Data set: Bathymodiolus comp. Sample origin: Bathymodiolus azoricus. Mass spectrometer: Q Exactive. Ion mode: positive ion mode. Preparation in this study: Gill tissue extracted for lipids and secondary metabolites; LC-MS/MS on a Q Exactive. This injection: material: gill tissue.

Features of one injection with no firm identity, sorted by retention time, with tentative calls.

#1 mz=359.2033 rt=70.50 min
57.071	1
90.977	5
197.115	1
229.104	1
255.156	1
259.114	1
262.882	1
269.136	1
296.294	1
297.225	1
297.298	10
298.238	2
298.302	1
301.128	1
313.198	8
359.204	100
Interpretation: Mass differences fit CH2O2 to 313.198. By mass alone: 57.071 C4H9+.

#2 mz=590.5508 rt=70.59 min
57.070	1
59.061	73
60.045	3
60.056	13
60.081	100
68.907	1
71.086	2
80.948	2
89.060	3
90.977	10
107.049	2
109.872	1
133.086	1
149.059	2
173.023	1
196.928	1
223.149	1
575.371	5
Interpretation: By mass alone: 60.081 C3H10N+, 59.061 C2H7N2+.

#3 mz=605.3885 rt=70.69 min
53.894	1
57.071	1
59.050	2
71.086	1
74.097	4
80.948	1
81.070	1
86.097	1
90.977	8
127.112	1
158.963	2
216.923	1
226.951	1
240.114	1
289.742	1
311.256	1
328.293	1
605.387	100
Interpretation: By mass alone: 127.112 C8H15O+, 86.097 C5H12N+, 81.070 C6H9+, 74.097 C4H12N+, 71.086 C5H11+, 59.050 C3H7O+, 57.071 C4H9+.
